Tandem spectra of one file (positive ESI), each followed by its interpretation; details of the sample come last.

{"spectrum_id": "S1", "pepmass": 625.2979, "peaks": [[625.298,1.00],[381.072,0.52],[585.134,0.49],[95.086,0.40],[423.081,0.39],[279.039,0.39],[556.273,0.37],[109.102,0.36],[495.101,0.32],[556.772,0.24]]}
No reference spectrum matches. No formula scored well. Low-mass fragments fit 109.102 C8H13+, 95.086 C7H11+.

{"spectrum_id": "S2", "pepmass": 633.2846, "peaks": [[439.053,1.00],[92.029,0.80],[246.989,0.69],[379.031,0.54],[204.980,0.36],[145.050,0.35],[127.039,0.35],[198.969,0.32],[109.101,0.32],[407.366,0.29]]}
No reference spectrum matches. No formula scored well. Low-mass fragments fit 145.050 C6H9O4+, 127.039 C6H7O3+, 109.101 C8H13+.

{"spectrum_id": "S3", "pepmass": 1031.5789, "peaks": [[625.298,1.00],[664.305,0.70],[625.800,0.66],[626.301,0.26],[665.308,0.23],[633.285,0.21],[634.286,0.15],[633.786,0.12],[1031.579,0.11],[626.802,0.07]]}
Best ion formula, uncertain: C52H87O20+. This scan alone may not settle the call. Some main peaks are unassigned, so the spectrum may be mixed.

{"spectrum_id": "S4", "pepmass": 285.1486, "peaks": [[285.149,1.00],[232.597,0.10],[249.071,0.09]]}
The ion is C18H21O3+. Another ion of the same compound would help confirm this.

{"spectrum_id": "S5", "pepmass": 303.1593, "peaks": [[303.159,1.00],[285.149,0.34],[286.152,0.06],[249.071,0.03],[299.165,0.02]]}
Likely formula C18H22O4 ([M+H]+, ion C18H23O4+).
Peaks:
- m/z 303.159 C18H23O4+ precursor
- m/z 285.149 C18H21O3+ (H2O lost)

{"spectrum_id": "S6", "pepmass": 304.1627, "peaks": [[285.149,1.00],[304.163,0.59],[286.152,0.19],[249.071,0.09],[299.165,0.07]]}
Likely formula C18H22O4 ([M+H]+, ion C18H23O4+). The selected precursor is its M+1 isotope peak.

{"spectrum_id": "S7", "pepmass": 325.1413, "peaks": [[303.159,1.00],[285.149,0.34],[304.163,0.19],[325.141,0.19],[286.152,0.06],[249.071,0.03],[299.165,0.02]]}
The ion is C18H22NaO4+. Another ion of the same compound would help confirm this. Some main peaks are unassigned, so the spectrum may be mixed.

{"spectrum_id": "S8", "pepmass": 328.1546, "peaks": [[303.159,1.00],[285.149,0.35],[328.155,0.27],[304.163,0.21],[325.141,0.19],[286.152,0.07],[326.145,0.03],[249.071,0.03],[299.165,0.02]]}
Best ion formula, uncertain: C19H22NO4+. This scan alone may not settle the call. Some main peaks are unassigned, so the spectrum may be mixed.
